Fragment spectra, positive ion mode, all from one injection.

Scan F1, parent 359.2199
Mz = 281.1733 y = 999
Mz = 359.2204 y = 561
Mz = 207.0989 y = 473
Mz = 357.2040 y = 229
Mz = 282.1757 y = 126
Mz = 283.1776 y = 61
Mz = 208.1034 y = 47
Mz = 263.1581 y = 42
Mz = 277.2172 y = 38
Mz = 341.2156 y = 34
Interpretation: Ion formula probably C20H32NaO4+. Confidence 0.67. RT 227 s.
Assigned peaks: 207.0989: C10H16NaO3+; 281.1733: C14H26NaO4+ loss of C6H6; 359.2204: C20H32NaO4+ precursor

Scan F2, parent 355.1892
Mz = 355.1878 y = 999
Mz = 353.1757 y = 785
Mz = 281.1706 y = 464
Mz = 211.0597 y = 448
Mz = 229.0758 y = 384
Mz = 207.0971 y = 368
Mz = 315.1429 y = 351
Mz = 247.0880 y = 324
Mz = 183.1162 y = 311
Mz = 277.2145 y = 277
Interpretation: Ion formula probably C20H28NaO4+. A better scan would help confirm this. RT 227 s.

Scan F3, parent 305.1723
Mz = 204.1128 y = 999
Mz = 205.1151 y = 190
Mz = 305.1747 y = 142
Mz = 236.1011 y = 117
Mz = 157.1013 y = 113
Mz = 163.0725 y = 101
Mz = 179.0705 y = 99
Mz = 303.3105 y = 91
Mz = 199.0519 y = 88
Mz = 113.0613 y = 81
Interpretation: No confident formula. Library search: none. RT 230 s.

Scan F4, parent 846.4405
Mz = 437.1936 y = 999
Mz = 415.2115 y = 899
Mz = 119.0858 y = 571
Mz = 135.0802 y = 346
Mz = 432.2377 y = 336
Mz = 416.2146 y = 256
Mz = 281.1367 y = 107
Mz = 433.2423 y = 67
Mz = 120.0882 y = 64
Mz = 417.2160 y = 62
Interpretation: Ion formula probably C48H64NO12+. This ion alone may not settle the call. Confidence 0.67. RT 232 s.
Assigned peaks: 119.0858: C9H11+; 135.0802: C9H11O+; 281.1367: C15H21O5+; 415.2115: C24H31O6+; 432.2377: C24H34NO6+; 437.1936: C26H29O6+

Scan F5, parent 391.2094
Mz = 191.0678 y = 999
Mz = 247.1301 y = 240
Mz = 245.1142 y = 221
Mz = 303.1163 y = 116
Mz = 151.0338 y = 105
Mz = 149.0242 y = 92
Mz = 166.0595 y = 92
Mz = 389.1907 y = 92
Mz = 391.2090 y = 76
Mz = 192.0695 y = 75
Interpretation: Ion formula probably C17H31N2O8+. The call may need more than this one scan. RT 234 s.

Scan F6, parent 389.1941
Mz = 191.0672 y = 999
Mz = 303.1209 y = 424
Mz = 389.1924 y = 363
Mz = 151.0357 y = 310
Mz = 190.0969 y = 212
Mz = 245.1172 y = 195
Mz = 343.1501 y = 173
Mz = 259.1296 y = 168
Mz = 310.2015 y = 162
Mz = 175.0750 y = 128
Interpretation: Mass differences fit C2H6O to 343.1501. No confident formula. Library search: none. RT 237 s.

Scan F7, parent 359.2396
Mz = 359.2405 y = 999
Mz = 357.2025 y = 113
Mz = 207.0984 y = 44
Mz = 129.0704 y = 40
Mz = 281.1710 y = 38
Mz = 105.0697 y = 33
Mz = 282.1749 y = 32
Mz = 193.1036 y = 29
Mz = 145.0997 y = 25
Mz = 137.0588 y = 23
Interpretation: Ion formula probably C17H36NaO6+. This ion alone may not settle the call. RT 244 s.

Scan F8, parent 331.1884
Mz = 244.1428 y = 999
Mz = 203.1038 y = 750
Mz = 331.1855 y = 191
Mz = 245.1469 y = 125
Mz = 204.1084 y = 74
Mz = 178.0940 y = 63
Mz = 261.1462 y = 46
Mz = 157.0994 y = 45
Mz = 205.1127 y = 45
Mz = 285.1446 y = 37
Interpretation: Ion C18H28NaO4+, likely [M+Na]+ of C18H28O4; structure open. Confidence 0.72. RT 258 s.
Assigned peaks: 203.1038: C11H16NaO2+; 244.1428: C14H21NaO2+•; 261.1462: C14H22NaO3+ loss of C4H6O; 331.1855: C18H28NaO4+ precursor

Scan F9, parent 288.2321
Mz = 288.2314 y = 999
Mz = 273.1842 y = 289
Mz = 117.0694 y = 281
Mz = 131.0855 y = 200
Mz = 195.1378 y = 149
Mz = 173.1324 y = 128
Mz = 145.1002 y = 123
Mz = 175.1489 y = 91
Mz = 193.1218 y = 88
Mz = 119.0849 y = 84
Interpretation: The ion is C19H30NO+. RT 260 s.

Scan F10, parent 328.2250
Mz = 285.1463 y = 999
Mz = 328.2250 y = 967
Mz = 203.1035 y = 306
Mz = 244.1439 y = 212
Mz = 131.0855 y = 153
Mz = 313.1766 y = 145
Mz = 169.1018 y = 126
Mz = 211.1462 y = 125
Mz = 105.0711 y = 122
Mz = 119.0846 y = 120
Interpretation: Small ions: 131.0855 C10H11+. No confident formula. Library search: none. RT 261 s.

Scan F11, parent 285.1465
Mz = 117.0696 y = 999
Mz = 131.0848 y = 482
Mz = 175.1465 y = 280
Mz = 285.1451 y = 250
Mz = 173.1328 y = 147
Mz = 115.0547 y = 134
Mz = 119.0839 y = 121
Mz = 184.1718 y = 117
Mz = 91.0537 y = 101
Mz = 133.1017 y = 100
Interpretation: Ion formula probably C16H22NaO3+. Confidence 0.65. RT 261 s.
Assigned peaks: 91.0537: C7H7+; 115.0547: C9H7+; 117.0696: C9H9+; 131.0848: C10H11+; 133.1017: C10H13+; 173.1328: C13H17+; 285.1451: C16H22NaO3+ precursor

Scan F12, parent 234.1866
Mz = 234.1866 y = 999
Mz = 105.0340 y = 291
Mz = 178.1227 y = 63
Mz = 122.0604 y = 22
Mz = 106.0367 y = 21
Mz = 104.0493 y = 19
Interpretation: Tentatively N,N-dibutylbenzamide, CCCCN(CCCC)C(=O)c1ccccc1 (C15H23NO, [M+H]+). Likely class: Benzene and substituted derivatives. Confidence 0.51. RT 271 s.
Candidates for C15H23NO [M+H]+, with the chance of each: N,N-dibutylbenzamide, CCCCN(CCCC)C(=O)c1ccccc1, p=51%; not listed, p=49%
Assigned peaks: 104.0493: C7H6N+; 105.0340: C7H5O+; 122.0604: C7H8NO+; 178.1227: C11H16NO+ loss of C4H8; 234.1866: C15H24NO+ precursor

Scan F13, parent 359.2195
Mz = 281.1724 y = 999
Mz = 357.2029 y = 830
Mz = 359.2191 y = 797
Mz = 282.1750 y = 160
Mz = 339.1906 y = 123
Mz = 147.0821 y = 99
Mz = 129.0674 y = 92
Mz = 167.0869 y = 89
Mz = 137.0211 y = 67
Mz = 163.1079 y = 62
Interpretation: Ion formula probably C20H32NaO4+. A better scan would help confirm this. RT 280 s.

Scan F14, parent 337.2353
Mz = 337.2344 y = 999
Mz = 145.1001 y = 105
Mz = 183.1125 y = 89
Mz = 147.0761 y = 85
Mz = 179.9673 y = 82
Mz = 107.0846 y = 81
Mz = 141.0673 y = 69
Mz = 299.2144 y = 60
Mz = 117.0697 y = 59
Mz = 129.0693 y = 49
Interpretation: Ion formula probably C20H33O4+. A better scan would help confirm this. RT 281 s.

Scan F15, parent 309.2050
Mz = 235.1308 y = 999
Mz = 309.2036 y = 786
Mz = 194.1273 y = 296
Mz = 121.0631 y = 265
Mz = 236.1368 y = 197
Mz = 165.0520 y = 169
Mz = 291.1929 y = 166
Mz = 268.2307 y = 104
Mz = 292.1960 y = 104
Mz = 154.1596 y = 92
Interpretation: Ion C16H30NaO4+, likely [M+Na]+ of C16H30O4; structure open. Confidence 0.86. RT 287 s.
Assigned peaks: 121.0631: C6H10NaO+; 165.0520: C7H10NaO3+; 235.1308: C12H20NaO3+ loss of C4H10O; 291.1929: C16H28NaO3+ loss of H2O; 309.2036: C16H30NaO4+ precursor

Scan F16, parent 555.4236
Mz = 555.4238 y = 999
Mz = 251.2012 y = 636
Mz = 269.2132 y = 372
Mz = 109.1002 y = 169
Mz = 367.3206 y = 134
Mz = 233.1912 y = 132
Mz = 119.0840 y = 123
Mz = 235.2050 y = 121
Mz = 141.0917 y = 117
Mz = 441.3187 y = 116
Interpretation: Small ions: 141.0917 C8H13O2+. No confident formula. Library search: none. RT 292 s.

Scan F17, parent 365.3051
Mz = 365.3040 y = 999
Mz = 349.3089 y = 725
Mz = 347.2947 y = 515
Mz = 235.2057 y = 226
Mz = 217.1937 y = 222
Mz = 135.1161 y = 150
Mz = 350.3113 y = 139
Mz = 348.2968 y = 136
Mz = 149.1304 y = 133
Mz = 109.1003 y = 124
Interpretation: Ion formula probably C23H41O3+. A better scan would help confirm this. Confidence 0.89. RT 293 s.
Assigned peaks: 109.1003: C8H13+; 135.1161: C10H15+; 217.1937: C16H25+; 235.2057: C16H27O+; 347.2947: C23H39O2+ loss of H2O; 365.3040: C23H41O3+ precursor

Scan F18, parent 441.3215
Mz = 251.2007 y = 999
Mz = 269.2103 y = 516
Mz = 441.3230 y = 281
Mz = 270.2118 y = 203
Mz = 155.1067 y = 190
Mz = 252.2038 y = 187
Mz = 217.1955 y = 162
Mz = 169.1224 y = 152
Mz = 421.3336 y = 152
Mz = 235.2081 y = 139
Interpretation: Ion formula probably C25H45O6+. Confidence 0.55. RT 294 s.
Assigned peaks: 155.1067: C9H15O2+; 169.1224: C10H17O2+; 217.1955: C16H25+; 251.2007: C16H27O2+; 269.2103: C16H29O3+; 441.3230: C25H45O6+ precursor

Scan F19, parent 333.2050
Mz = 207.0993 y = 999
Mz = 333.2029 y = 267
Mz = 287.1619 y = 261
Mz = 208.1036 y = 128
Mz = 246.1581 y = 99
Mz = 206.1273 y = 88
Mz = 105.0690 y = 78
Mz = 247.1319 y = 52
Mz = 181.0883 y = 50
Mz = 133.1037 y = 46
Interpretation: Ion C18H30NaO4+, likely [M+Na]+ of C18H30O4; structure open. Confidence 0.82. RT 298 s.
Assigned peaks: 105.0690: C8H9+; 207.0993: C10H16NaO3+; 287.1619: C16H24NaO3+ loss of C2H6O; 333.2029: C18H30NaO4+ precursor

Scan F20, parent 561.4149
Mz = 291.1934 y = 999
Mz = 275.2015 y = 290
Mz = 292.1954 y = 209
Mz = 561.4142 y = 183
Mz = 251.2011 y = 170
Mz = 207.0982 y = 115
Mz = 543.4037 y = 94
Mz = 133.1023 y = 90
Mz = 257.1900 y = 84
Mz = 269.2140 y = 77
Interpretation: Ion formula probably C34H57O6+. Confidence 0.73. RT 299 s.
Assigned peaks: 251.2011: C16H27O2+; 257.1900: C18H25O+; 275.2015: C18H27O2+; 291.1934: C18H27O3+; 543.4037: C34H55O5+ loss of H2O; 561.4142: C34H57O6+ precursor

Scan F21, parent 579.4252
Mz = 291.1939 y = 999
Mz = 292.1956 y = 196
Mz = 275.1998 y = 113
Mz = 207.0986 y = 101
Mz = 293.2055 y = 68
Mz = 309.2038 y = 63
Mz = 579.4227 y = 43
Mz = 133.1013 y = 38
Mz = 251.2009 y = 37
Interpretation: Ion formula probably C34H59O7+. This ion alone may not settle the call. Confidence 0.62. RT 300 s.
Assigned peaks: 275.1998: C18H27O2+; 291.1939: C18H27O3+; 309.2038: C18H29O4+; 579.4227: C34H59O7+ precursor

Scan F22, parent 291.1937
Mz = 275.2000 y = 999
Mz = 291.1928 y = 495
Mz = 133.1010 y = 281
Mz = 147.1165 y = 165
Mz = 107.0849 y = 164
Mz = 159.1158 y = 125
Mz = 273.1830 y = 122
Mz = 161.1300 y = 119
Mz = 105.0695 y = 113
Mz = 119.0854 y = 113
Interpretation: Ion formula probably C18H27O3+. A better scan would help confirm this. Confidence 0.69. RT 303 s.
Assigned peaks: 105.0695: C8H9+; 107.0849: C8H11+; 119.0854: C9H11+; 133.1010: C10H13+; 147.1165: C11H15+; 159.1158: C12H15+; 273.1830: C18H25O2+ loss of H2O; 291.1928: C18H27O3+ precursor

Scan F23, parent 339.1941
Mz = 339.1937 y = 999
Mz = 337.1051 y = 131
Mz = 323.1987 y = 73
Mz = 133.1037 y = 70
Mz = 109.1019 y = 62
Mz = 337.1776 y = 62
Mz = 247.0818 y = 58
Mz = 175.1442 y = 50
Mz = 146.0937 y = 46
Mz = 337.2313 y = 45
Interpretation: Ion formula probably C20H28NaO3+. A better scan would help confirm this. RT 308 s.

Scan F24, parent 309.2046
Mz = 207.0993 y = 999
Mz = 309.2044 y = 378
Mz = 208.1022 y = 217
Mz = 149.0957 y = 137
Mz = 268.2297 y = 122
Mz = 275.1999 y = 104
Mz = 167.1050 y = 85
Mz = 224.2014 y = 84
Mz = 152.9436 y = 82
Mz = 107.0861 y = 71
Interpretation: Ion C16H30NaO4+, likely [M+Na]+ of C16H30O4; structure open. Confidence 0.84. RT 308 s.
Assigned peaks: 107.0861: C8H11+; 149.0957: C10H13O+; 167.1050: C8H16NaO2+; 207.0993: C10H16NaO3+; 309.2044: C16H30NaO4+ precursor

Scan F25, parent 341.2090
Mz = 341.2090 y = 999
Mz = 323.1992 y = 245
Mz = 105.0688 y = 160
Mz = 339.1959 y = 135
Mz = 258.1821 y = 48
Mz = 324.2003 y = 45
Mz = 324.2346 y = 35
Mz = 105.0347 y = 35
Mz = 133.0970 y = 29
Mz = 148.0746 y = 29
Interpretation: Ion formula probably C20H30NaO3+. A better scan would help confirm this. Confidence 0.76. RT 310 s.
Assigned peaks: 105.0688: C8H9+; 323.1992: C20H28NaO2+ loss of H2O; 341.2090: C20H30NaO3+ precursor

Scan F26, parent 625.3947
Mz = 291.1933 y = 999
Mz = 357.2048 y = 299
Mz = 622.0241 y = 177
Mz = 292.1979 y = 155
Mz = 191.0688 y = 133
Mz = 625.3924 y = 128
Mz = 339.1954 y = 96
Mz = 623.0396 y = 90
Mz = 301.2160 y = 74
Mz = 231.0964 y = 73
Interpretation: Ion formula probably C34H57O10+. The call may need more than this one scan. Confidence 0.66. RT 328 s.
Assigned peaks: 291.1933: C18H27O3+; 301.2160: C20H29O2+; 339.1954: C22H27O3+; 625.3924: C34H57O10+ precursor

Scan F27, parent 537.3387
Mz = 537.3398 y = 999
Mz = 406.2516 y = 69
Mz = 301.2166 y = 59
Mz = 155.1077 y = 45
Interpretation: Ion formula probably C28H50NaO8+. A better scan would help confirm this. RT 330 s.

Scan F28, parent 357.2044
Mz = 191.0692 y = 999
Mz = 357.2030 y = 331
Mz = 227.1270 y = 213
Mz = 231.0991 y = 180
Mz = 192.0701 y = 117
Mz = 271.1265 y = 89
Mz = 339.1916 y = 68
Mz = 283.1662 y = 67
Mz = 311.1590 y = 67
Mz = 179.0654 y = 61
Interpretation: Ion C20H30NaO4+, likely [M+Na]+ of C20H30O4; structure open. Confidence 0.79. RT 332 s.
Assigned peaks: 191.0692: C11H11O3+; 227.1270: C12H19O4+; 231.0991: C12H16NaO3+; 283.1662: C17H24NaO2+ loss of C3H6O2; 339.1916: C20H28NaO3+ loss of H2O; 357.2030: C20H30NaO4+ precursor

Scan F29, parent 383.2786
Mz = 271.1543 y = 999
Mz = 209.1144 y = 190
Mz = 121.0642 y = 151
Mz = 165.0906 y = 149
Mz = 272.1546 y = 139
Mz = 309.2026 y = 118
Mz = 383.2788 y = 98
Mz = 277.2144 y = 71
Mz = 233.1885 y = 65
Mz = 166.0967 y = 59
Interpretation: Tentatively Triton X-45(n=4), CC(C)(C)CC(C)(C)c1ccc(OCCOCCOCCOCCO)cc1 (C22H38O5, [M+H]+). Likely class: Benzene and substituted derivatives. Confidence 0.68. RT 334 s.
Candidates for C22H38O5 [M+H]+, with the chance of each: Triton X-45(n=4), CC(C)(C)CC(C)(C)c1ccc(OCCOCCOCCOCCO)cc1, p=68%; CCCCCC(C)(C)c1ccc(OCCOCCOCCOCCO)cc1, p=4%; not listed, p=28%
Assigned peaks: 121.0642: C8H9O+; 165.0906: C10H13O2+; 233.1885: C16H25O+; 271.1543: C14H23O5+; 277.2144: C18H29O2+; 383.2788: C22H39O5+ precursor

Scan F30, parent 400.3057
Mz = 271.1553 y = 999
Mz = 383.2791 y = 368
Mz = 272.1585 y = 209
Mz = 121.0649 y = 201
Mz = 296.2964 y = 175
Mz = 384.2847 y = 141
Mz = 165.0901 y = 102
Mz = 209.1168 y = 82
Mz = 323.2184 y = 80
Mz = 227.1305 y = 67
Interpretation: Tentatively Triton X-45(n=4), CC(C)(C)CC(C)(C)c1ccc(OCCOCCOCCOCCO)cc1 (C22H38O5, [M+NH4]+). Likely class: Benzene and substituted derivatives. Confidence 0.65. RT 335 s.
Candidates for C22H38O5 [M+NH4]+, with the chance of each: Triton X-45(n=4), CC(C)(C)CC(C)(C)c1ccc(OCCOCCOCCOCCO)cc1, p=65%; CCCCCC(C)(C)c1ccc(OCCOCCOCCOCCO)cc1, p=3%; not listed, p=32%
Assigned peaks: 121.0649: C8H9O+; 165.0901: C10H13O2+; 209.1168: C12H17O3+; 271.1553: C14H23O5+; 296.2964: C19H38NO+; 383.2791: C22H39O5+ loss of NH3

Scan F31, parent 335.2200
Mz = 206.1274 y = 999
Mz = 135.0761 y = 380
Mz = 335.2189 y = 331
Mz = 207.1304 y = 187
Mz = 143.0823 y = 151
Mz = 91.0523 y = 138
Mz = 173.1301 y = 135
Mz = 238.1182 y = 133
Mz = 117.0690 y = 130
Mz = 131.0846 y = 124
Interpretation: Ion formula probably C20H31O4+. The call may need more than this one scan. Some main peaks are unassigned, so the spectrum may be mixed. RT 339 s.

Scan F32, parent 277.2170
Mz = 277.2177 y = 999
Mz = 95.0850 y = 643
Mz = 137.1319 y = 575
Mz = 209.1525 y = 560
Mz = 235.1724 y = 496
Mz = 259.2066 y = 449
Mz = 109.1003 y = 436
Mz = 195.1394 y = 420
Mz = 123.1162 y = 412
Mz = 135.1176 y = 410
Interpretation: The ion is C18H29O2+. RT 344 s.

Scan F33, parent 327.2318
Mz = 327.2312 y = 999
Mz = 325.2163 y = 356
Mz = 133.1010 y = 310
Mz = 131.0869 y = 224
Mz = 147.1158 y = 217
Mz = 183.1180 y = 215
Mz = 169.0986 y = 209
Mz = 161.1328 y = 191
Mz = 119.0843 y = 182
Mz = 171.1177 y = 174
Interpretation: Ion formula probably C22H31O2+. RT 366 s.

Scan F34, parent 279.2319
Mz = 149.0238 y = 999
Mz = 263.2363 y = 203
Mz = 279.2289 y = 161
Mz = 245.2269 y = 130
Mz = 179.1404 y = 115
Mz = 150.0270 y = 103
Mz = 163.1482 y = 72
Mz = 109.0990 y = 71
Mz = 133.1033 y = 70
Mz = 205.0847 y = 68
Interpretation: Ion formula probably C18H31O2+. A better scan would help confirm this. Some main peaks are unassigned, so the spectrum may be mixed. RT 371 s.

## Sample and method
Organism: Cyanobacteria
Instrument: maXis
Study: Cyanobacteria Plate 32 33 34
Keywords: cyanobacterial extracts
